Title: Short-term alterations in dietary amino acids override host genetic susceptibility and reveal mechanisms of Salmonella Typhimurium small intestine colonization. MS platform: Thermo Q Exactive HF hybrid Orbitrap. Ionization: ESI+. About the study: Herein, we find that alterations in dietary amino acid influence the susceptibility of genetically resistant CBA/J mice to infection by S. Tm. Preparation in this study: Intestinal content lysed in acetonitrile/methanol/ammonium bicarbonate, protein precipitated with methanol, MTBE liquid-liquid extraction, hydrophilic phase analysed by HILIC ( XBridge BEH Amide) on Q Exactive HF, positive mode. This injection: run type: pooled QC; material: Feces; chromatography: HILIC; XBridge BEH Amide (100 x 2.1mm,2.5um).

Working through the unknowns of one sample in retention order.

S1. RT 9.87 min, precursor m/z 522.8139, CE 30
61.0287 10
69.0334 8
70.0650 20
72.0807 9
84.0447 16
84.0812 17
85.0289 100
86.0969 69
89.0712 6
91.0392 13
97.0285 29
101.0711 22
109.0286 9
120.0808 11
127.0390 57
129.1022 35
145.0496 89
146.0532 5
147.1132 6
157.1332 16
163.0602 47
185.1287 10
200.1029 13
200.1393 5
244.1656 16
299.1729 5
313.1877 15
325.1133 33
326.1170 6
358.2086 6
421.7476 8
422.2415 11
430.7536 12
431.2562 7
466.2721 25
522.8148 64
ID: Fragments with one fitting formula: 145.0496 C6H9O4+, 86.0969 C5H12N+, 85.0289 C4H5O2+. The spectrum may be mixed.

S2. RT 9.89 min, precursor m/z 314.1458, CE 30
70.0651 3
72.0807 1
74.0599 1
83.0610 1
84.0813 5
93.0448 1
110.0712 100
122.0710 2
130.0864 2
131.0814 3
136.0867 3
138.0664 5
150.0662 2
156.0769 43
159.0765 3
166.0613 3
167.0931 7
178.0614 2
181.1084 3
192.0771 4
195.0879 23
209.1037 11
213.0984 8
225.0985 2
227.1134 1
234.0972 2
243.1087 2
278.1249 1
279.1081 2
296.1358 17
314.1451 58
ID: [M+H]+ of C12H19N5O5; a weak lead is CC(NC(=O)C(Cc1cnc[nH]1)NC(=O)C(N)CO)C(=O)O or something close to it.

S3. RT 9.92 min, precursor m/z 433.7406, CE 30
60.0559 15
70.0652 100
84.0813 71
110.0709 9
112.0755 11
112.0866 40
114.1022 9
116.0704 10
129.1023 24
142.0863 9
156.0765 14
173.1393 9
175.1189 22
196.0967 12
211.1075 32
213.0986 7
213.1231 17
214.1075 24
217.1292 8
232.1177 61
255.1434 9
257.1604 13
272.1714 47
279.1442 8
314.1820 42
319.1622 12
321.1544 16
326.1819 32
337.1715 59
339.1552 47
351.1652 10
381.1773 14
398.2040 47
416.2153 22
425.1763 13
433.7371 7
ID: Fragments with one fitting formula: 112.0866 C5H10N3+, 84.0813 C5H10N+, 70.0652 C4H8N+. The spectrum may be mixed.

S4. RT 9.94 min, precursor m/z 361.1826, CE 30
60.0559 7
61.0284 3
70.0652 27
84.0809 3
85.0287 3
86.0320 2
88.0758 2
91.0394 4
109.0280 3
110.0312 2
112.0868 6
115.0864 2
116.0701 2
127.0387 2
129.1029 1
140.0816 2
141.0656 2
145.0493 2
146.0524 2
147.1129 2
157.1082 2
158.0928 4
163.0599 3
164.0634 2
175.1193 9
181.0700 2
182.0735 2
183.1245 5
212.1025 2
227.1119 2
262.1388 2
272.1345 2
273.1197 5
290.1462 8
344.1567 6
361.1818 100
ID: Likely formula C13H24N6O6 ([M+H]+, ion C13H25N6O6+). A better scan would help confirm this.
Structure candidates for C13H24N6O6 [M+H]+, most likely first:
GER, NCC(=O)NC(CCC(=O)O)C(=O)NC(CCCN=C(N)N)C(=O)O: 0.44
something else: 0.56

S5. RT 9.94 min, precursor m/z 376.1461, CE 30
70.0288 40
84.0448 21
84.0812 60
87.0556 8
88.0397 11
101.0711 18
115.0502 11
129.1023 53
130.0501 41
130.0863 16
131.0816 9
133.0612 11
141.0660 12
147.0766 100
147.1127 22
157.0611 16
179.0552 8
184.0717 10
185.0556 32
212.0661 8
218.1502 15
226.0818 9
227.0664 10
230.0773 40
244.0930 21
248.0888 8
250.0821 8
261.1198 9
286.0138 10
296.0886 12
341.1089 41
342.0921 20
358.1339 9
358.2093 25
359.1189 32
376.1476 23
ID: [M+H]+ of C13H21N5O8; a weak lead is Asp-Asn-Gln, NC(=O)CCC(NC(=O)C(CC(N)=O)NC(=O)C(N)CC(=O)O)C(=O)O or something close to it.
Structure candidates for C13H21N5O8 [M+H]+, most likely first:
Asp-Asn-Gln, NC(=O)CCC(NC(=O)C(CC(N)=O)NC(=O)C(N)CC(=O)O)C(=O)O: 0.32
something else: 0.68

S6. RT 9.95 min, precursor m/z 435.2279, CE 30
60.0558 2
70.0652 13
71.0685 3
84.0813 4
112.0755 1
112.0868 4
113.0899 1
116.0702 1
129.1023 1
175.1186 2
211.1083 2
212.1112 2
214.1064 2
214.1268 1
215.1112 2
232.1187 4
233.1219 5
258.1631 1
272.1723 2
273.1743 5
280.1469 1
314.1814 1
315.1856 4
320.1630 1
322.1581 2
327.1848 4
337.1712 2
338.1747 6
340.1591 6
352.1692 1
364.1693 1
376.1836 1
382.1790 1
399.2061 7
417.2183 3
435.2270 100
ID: Likely formula C17H31N5O8 ([M+H]+, ion C17H32N5O8+). What was isolated is the M+1 isotope of that ion.

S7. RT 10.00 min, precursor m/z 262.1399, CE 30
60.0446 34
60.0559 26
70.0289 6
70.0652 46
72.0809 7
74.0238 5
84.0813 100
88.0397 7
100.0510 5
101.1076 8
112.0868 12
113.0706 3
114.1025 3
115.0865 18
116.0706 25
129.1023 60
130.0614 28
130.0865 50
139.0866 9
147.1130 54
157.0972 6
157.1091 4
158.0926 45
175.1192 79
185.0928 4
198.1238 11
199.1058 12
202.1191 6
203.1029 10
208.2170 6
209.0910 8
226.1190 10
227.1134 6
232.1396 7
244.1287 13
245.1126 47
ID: [M+H]+ of C10H19N3O5; a weak lead is Alpha-Aspartyl-lysine, NCCCCC(NC(=O)C(N)CC(=O)O)C(=O)O or something close to it. Likely class: Carboxylic acids and derivatives. The spectrum may be mixed.
Structure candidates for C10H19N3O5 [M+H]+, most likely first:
Alpha-Aspartyl-lysine, NCCCCC(NC(=O)C(N)CC(=O)O)C(=O)O: 0.26
something else: 0.74

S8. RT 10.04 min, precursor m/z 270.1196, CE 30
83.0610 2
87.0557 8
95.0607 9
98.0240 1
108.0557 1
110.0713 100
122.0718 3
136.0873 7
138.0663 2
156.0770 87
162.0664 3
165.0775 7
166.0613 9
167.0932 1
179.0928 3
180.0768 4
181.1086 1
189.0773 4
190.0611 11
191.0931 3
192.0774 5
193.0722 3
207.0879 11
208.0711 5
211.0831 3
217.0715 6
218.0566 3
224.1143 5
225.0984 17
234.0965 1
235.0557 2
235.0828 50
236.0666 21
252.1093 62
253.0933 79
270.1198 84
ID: [M+H]+ of C10H15N5O4; a weak lead is Histidinyl-Asparagine, NC(=O)CC(NC(=O)C(N)Cc1cnc[nH]1)C(=O)O or something close to it.
Structure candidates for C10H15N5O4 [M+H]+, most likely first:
Histidinyl-Asparagine, NC(=O)CC(NC(=O)C(N)Cc1cnc[nH]1)C(=O)O: 0.07
Asparaginyl-Histidine, NC(=O)CC(N)C(=O)NC(Cc1c[nH]cn1)C(=O)O: 0.06
something else: 0.87

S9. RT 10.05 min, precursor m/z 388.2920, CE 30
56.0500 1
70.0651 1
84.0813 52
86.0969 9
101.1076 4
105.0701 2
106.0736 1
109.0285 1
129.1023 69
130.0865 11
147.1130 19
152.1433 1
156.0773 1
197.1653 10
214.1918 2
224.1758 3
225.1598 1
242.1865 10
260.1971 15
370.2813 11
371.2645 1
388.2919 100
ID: Likely formula C18H37N5O4 ([M+H]+, ion C18H38N5O4+).
Structure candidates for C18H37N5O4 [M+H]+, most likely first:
lysylleucyllysine, CC(C)CC(NC(=O)C(N)CCCCN)C(=O)NC(CCCCN)C(=O)O: 0.13
leucyllysyllysine, CC(C)CC(N)C(=O)NC(CCCCN)C(=O)NC(CCCCN)C(=O)O: 0.04
lysylisoleucyllysine, CCC(C)C(NC(=O)C(N)CCCCN)C(=O)NC(CCCCN)C(=O)O: 0.04
something else: 0.79

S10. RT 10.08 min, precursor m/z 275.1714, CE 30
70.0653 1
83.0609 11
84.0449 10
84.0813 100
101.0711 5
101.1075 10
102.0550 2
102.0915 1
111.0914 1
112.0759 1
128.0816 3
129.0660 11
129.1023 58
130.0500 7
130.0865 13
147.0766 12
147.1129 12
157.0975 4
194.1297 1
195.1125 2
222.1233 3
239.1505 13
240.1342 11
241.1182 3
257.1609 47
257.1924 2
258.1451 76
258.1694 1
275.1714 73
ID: [M+H]+ of C11H22N4O4; a weak lead is Gln-Lys, NCCCCC(NC(=O)C(N)CCC(N)=O)C(=O)O or something close to it.
Structure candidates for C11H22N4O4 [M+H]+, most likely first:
Gln-Lys, NCCCCC(NC(=O)C(N)CCC(N)=O)C(=O)O: 0.64
Lys-Gln, NCCCCC(N)C(=O)NC(CCC(N)=O)C(=O)O: 0.04
something else: 0.32

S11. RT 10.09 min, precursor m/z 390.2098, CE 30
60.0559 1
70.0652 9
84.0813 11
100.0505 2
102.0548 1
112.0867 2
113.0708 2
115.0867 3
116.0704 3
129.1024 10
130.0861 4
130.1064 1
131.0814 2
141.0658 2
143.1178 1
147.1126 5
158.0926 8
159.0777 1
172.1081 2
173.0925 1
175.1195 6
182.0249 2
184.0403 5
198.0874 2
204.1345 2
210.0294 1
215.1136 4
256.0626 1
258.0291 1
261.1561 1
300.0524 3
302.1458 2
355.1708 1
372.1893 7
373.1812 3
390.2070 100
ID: Tentative formulas, best first: C14H28N7O6+, score 0.29. Fragments with one fitting formula: 129.1024 C6H13N2O+, 84.0813 C5H10N+, 70.0652 C4H8N+.

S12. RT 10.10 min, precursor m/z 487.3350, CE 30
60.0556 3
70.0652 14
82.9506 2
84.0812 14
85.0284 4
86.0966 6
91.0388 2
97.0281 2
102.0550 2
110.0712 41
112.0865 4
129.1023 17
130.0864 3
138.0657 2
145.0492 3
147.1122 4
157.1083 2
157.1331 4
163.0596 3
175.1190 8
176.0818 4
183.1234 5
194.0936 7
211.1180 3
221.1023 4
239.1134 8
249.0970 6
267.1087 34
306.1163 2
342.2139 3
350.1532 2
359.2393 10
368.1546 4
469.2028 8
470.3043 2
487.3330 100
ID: Fragments with one fitting formula: 129.1023 C6H13N2O+, 110.0712 C5H8N3+, 84.0812 C5H10N+.

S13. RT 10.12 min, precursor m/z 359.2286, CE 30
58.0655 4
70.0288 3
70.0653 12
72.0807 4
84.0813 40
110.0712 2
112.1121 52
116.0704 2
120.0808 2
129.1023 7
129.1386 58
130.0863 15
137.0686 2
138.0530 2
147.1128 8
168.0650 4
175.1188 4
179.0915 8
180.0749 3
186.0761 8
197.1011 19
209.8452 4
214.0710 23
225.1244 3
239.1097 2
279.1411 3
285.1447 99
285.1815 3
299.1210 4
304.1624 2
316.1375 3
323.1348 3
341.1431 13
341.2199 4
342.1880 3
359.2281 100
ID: Tentative composition C16H31N4O5+.

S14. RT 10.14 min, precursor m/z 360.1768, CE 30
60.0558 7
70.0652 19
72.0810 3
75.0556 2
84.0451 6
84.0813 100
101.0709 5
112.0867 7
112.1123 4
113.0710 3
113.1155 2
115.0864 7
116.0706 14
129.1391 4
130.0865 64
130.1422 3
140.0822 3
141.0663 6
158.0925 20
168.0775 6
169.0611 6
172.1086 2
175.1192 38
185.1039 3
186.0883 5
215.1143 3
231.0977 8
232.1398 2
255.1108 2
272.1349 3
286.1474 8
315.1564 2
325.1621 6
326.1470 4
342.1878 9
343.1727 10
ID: Tentative composition C15H26N3O7+. Another ion of the same compound would help confirm this. The spectrum may be mixed.

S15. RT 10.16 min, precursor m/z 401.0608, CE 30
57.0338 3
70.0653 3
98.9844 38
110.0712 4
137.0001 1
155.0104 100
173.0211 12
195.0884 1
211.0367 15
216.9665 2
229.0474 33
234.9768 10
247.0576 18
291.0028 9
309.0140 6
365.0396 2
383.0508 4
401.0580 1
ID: [M+H]+ of C9H22O13P2; best candidate, uncertain: bis(glycerophospho)glycerol, O=P(O)(OCC(O)CO)OCC(O)COP(=O)(O)OCC(O)CO.
Structure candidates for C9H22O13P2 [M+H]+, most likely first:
bis(glycerophospho)glycerol, O=P(O)(OCC(O)CO)OCC(O)COP(=O)(O)OCC(O)CO: 0.62
O=P(O)(OCC(O)CO)OP(=O)(OCC(O)CO)OCC(O)CO: 0.08
something else: 0.30

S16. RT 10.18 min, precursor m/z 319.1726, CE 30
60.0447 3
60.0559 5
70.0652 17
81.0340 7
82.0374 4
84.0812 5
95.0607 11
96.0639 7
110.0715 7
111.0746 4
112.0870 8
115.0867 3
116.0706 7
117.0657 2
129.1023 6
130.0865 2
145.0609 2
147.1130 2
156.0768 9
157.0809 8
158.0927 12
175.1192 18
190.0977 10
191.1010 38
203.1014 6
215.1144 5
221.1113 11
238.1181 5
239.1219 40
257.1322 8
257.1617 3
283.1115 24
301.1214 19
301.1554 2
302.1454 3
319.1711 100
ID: Fragments with one fitting formula: 158.0927 C6H12N3O2+, 95.0607 C5H7N2+, 70.0652 C4H8N+. The spectrum may be mixed.
